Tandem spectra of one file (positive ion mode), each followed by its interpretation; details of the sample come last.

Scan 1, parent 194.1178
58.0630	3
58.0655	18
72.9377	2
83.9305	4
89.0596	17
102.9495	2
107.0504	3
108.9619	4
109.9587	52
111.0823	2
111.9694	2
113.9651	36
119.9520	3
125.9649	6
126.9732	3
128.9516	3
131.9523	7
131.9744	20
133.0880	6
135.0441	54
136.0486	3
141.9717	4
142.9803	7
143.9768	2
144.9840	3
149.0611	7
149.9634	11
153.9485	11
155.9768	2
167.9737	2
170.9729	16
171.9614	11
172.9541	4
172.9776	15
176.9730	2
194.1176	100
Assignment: Ion formula probably C11H16NO2+. Elutes at 131 s.

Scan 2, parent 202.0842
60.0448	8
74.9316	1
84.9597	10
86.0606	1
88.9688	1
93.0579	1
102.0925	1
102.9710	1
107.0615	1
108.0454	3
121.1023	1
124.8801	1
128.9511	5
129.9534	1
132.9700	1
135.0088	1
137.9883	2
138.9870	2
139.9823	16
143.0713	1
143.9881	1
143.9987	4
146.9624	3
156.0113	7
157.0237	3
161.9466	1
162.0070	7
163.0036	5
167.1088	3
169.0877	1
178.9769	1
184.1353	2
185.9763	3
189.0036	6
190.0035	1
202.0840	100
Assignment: The ion is C10H13NNaO2+. Another ion of the same compound would help confirm this. Elutes at 133 s.

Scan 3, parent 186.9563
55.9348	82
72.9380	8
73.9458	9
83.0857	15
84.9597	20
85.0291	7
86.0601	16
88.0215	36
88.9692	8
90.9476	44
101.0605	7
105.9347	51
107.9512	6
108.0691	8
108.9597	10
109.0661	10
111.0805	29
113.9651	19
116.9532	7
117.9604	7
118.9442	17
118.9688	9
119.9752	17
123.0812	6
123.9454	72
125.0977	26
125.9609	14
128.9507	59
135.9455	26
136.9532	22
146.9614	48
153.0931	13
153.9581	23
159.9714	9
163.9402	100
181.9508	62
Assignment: Likely inorganic or metal-containing ion. Elutes at 134 s.

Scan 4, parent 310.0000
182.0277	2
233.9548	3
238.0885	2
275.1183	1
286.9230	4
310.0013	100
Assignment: The ion is C10H10ClN3NaO3S+. Another ion of the same compound would help confirm this. Elutes at 135 s.

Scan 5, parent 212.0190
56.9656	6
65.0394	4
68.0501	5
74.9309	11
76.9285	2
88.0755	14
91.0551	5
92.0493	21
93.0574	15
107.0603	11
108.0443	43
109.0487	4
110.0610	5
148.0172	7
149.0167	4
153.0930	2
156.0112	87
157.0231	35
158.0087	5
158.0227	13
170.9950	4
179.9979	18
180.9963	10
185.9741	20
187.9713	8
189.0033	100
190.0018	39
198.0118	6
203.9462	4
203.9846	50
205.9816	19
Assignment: Reads as iron adduct ion (FeC8H14NS+). Elutes at 135 s.

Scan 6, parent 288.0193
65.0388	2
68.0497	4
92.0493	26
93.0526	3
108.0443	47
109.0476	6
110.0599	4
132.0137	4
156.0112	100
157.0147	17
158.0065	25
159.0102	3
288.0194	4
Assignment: Tentatively Cc1onc(NS(=O)(=O)c2ccc(N)cc2)c1Cl (C10H10ClN3O3S, [M+H]+). Elutes at 135 s.
Assigned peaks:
  68.0497: C4H6N+
  92.0493: C6H6N+
  108.0443: C6H6NO+
  156.0112: C6H6NO2S+
  288.0194: C10H11ClN3O3S+ precursor
Structure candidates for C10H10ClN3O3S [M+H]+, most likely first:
  Cc1onc(NS(=O)(=O)c2ccc(N)cc2)c1Cl, p=67%
  something else, p=33%

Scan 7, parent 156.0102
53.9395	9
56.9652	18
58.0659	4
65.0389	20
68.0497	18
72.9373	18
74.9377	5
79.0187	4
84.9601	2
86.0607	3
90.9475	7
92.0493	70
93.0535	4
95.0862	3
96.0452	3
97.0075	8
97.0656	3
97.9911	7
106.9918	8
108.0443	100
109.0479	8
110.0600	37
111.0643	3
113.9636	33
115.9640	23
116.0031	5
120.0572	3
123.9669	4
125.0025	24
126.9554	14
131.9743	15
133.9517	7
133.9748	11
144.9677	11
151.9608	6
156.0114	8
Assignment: C6H6NO2S+; most likely C6H5NO2S as [M+H]+. No structure assigned. Elutes at 136 s.
Assigned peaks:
  65.0389: C5H5+ (CHNO2S lost)
  68.0497: C4H6N+ (C2O2S lost)
  79.0187: C5H3O+ (CH3NOS lost)
  92.0493: C6H6N+ (O2S lost)
  108.0443: C6H6NO+ (OS lost)
  113.9636: C3NO2S+ (C3H6 lost)
  156.0114: C6H6NO2S+ precursor

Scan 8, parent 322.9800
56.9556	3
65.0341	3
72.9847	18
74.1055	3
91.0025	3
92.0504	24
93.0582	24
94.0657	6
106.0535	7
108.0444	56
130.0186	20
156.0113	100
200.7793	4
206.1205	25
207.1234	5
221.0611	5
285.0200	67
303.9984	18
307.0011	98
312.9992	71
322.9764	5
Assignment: No confident formula. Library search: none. Elutes at 136 s.

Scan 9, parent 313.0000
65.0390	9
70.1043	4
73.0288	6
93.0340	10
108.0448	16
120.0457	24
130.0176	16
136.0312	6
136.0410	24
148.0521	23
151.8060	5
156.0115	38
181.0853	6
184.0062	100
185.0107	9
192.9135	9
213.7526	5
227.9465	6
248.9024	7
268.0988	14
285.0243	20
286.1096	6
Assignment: No confident formula. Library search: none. Elutes at 137 s.

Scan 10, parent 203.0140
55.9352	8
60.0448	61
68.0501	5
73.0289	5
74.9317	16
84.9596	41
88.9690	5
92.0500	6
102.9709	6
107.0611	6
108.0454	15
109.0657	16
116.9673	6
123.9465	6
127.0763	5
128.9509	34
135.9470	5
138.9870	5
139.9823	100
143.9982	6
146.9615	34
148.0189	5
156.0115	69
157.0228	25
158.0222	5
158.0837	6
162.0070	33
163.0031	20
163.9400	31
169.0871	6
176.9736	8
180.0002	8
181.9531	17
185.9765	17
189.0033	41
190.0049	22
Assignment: No confident formula. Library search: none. Elutes at 138 s.

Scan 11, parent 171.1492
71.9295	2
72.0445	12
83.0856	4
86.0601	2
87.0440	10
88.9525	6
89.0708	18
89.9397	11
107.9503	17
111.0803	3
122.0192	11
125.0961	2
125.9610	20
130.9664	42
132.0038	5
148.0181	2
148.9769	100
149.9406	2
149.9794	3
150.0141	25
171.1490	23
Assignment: Ion formula probably C9H19N2O+. Some main peaks are unassigned, so the spectrum may be mixed. Elutes at 139 s.

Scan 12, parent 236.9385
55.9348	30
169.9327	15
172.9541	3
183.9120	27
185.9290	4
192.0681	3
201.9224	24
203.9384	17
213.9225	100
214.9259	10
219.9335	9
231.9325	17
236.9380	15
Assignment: Likely inorganic or metal-containing ion. Elutes at 140 s.

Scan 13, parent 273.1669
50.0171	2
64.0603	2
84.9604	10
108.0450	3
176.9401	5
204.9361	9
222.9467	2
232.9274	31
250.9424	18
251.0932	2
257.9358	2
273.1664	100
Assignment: Likely inorganic or metal-containing ion. Elutes at 141 s.

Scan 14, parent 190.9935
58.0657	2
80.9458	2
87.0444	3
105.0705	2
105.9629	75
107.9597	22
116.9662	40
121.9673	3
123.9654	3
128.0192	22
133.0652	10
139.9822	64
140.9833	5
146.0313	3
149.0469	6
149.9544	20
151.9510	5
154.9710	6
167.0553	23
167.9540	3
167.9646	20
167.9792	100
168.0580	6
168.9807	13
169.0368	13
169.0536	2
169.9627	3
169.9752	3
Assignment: Likely inorganic or metal-containing ion. Elutes at 141 s.

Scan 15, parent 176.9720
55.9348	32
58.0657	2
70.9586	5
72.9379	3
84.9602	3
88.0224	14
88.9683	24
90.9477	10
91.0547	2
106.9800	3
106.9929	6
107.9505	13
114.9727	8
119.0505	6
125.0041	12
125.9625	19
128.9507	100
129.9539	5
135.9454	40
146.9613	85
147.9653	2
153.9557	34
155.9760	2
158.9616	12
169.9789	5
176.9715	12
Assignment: Likely inorganic or metal-containing ion. Elutes at 142 s.

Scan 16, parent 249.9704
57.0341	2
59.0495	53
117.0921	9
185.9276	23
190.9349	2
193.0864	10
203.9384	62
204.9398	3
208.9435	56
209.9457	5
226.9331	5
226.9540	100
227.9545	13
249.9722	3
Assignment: Likely inorganic or metal-containing ion. Elutes at 142 s.

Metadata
Acquired on: Q Exactive
Preparation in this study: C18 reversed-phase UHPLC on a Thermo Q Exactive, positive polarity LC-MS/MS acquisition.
Sample: run type: standard; method: C18 RP-UHPLC, positive mode, Q Exactive
Study: ONR HumanStudy
Tags: Sleep
